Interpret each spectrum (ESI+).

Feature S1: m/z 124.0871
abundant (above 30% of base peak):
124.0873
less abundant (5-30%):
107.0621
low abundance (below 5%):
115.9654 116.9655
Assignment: Likely formula C6H9N3 ([M+H]+, ion C6H10N3+). Retention time: 11.7 min.

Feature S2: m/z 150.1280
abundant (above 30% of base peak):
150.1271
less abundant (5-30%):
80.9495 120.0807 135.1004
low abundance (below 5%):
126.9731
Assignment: The ion is C10H16N+. Retention time: 12.6 min.

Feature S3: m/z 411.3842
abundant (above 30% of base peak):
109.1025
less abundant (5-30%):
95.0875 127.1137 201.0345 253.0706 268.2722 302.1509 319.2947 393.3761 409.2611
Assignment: Best ion formula, uncertain: C26H51O3+. A better scan would help confirm this. Retention time: 11.3 min.

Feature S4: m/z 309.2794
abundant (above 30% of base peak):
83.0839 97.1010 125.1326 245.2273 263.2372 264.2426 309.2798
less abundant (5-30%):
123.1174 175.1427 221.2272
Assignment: Probably FA 18:2 ethyl ester, C20H36O2, as [M+H]+. Retention time: 11.4 min.

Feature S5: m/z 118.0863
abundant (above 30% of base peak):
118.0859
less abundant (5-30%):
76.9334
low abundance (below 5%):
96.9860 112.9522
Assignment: The ion is C5H12NO2+. Retention time: 12.5 min.

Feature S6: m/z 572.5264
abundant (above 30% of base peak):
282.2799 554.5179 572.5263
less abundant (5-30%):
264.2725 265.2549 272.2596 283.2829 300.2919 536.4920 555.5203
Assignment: Tentatively the lipid Cer 34:0;O4 (C34H69NO5, [M+H]+). Retention time: 12.6 min.

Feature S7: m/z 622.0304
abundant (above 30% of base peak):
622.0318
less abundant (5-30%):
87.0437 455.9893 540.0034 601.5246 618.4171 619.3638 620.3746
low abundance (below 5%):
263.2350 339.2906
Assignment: Low-mass fragments fit 87.0437 C4H7O2+. Retention time: 11.7 min.

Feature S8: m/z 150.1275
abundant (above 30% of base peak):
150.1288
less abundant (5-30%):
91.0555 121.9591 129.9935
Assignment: Best ion formula, uncertain: C10H16N+. Retention time: 12.6 min.

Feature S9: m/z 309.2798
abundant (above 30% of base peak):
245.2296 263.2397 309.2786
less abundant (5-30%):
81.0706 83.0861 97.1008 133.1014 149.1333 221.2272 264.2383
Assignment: The ion is C20H37O2+. A better scan would help confirm this. Retention time: 11.4 min.

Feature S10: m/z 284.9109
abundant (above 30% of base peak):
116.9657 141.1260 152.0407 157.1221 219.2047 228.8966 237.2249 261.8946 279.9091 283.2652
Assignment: Unknown. Retention time: 11.2 min.

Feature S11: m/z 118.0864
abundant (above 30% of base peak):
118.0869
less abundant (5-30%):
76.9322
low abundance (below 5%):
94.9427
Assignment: Best ion formula, uncertain: C5H12NO2+. A better scan would help confirm this. Retention time: 12.5 min.

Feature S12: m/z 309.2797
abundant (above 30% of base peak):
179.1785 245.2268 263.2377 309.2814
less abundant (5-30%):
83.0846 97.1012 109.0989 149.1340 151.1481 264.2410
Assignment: Mass differences fit C2H6O to 263.2377. Low-mass fragments fit 151.1481 C11H19+, 97.1012 C7H13+. Retention time: 11.4 min.

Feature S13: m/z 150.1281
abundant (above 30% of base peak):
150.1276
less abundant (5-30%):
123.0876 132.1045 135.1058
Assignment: Best ion formula, uncertain: C10H16N+. Retention time: 12.7 min.

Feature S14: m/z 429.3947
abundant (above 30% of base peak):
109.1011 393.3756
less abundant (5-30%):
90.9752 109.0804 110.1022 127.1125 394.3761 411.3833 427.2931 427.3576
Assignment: Best ion formula, uncertain: C26H53O4+. This ion alone may not settle the call. Retention time: 11.3 min.
Peaks:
  109.1011 C8H13+
  127.1125 C8H15O+
  411.3833 C26H51O3+ (loss of H2O)

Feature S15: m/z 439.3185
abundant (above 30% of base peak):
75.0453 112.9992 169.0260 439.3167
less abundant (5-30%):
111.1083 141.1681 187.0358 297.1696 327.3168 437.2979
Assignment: Likely formula C22H47O6P ([M+H]+, ion C22H48O6P+). Class: Glycerophospholipids. Retention time: 11.1 min.
Candidates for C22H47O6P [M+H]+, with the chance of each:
  mLPA(O-18:0), CCCCCCCCCCCCCCCCCCOCC(O)COP(=O)(O)OC 39%
  CCCCCCCCCCCCCCCCOCC(COCC)OP(=O)(O)OC 5%
  (2-methoxy-3-octadecoxypropyl) dihydrogen phosphate, CCCCCCCCCCCCCCCCCCOCC(COP(=O)(O)O)OC 4%
  CCCCCCCCCCCCCCCCCCOC(C(O)CO)P(=O)(O)OC 4%
  something else 48%
Peaks:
  112.9992 CH6O4P+
  169.0260 C4H10O5P+
  439.3167 precursor

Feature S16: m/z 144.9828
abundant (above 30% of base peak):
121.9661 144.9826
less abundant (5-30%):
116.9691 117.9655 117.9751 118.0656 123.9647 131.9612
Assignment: Best ion formula, uncertain: C5H2N2NaS+. This spectrum alone may not be enough to confirm it. Some main peaks are unassigned, so the spectrum may be mixed. Retention time: 12.6 min.

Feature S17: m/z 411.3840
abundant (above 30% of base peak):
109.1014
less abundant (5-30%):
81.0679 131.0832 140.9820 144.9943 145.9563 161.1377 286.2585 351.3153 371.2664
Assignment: Best ion formula, uncertain: C26H51O3+. Some main peaks are unassigned, so the spectrum may be mixed. Retention time: 11.4 min.

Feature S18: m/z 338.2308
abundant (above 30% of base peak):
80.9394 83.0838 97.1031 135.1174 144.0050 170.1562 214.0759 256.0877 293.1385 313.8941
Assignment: Low-mass fragments fit 135.1174 C10H15+. Retention time: 12.1 min.

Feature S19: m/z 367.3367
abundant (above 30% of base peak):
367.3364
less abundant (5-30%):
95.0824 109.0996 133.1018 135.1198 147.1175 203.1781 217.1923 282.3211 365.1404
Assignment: Best ion formula, uncertain: C27H43+. A better scan would help confirm this. Retention time: 12.3 min.

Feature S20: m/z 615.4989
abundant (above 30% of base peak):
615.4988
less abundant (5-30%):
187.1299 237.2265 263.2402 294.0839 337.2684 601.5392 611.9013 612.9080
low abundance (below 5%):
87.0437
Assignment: Best ion formula, uncertain: C39H67O5+. Retention time: 11.8 min.

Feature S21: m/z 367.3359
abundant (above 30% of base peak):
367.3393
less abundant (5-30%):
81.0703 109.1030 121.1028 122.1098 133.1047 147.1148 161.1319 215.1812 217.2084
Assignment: Low-mass fragments fit 81.0703 C6H9+. Retention time: 12.3 min.

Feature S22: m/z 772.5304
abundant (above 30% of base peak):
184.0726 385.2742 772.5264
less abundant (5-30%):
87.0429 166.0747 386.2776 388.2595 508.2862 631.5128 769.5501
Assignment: Best ion formula, uncertain: C45H75NO7P+. Class: Glycerophospholipids. Retention time: 12.4 min.
Peaks:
  184.0726 C5H15NO4P+
  385.2742 C25H37O3+
  772.5264 precursor

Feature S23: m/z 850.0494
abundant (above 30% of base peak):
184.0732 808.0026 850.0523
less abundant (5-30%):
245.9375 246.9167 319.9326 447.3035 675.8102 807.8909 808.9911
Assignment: Mass differences fit C3H6 to 808.0026. Retention time: 11.2 min.

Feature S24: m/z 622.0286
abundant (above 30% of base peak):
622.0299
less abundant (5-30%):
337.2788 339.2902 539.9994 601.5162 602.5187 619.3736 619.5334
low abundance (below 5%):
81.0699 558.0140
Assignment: Mass differences fit CH2O2 + H2O to 558.0140. Low-mass fragments fit 81.0699 C6H9+. Retention time: 12.1 min.

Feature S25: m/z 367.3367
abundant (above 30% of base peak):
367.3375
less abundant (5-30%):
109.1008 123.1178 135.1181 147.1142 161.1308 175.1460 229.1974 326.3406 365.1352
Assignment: Best ion formula, uncertain: C27H43+. Retention time: 12.3 min.

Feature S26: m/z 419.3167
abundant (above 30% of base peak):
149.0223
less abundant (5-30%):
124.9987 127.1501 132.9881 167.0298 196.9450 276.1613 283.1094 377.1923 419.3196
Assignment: The ion is C26H43O4+. Retention time: 12.0 min.

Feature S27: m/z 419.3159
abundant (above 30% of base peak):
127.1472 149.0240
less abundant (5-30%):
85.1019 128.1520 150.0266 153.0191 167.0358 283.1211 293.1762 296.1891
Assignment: Likely formula C26H42O4 ([M+H]+, ion C26H43O4+). Retention time: 12.0 min.
Candidates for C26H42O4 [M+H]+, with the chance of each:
  bis(4,6-dimethylheptan-2-yl) benzene-1,2-dicarboxylate, CC(C)CC(C)CC(C)OC(=O)c1ccccc1C(=O)OC(C)CC(C)CC(C)C 7%
  Di(2,6-dimethyl-4-heptyl) phthalate, CC(C)CC(CC(C)C)OC(=O)c1ccccc1C(=O)OC(CC(C)C)CC(C)C 4%
  something else 89%
Peaks:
  85.1019 C6H13+
  149.0240 C8H5O3+
  153.0191 C7H5O4+
  293.1762 C17H25O4+ (loss of C9H18)

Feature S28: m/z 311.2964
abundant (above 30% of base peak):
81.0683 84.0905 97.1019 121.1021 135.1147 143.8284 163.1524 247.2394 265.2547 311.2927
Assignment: Mass differences fit C2H6O to 265.2547. Low-mass fragments fit 97.1019 C7H13+. Retention time: 12.1 min.

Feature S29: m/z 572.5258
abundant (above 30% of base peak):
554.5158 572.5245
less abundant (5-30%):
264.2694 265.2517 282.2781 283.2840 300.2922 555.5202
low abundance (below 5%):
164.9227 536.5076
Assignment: Likely formula C34H69NO5 ([M+H]+, ion C34H70NO5+). Retention time: 12.6 min.

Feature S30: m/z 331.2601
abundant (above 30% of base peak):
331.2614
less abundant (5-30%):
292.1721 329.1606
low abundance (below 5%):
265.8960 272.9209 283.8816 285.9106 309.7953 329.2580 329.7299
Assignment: The ion is C20H36NaO2+. This ion alone may not settle the call. Retention time: 11.4 min.

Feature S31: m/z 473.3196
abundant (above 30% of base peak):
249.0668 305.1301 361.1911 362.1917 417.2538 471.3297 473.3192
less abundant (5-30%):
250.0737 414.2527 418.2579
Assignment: The ion is C29H46O3P+. A better scan would help confirm this. Retention time: 11.4 min.

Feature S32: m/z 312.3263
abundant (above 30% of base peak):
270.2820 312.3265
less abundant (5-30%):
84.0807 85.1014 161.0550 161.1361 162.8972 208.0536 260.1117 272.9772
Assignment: Best ion formula, uncertain: C20H42NO+. A better scan would help confirm this. Retention time: 12.3 min.

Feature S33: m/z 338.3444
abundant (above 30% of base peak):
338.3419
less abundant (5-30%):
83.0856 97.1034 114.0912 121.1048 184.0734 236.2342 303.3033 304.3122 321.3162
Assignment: Low-mass fragments fit 83.0856 C6H11+. Retention time: 11.3 min.

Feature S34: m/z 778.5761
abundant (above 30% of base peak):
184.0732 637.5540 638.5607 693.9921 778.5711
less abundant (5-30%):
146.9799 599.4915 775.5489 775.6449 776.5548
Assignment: Best ion formula, uncertain: C45H81NO7P+. Retention time: 12.6 min.

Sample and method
Sample origin: Mus musculus
Mass spectrometer: Bruker impact HD (Q-TOF)
This injection: time: embryonic day 17.5; material: maternal small intestine
Dataset: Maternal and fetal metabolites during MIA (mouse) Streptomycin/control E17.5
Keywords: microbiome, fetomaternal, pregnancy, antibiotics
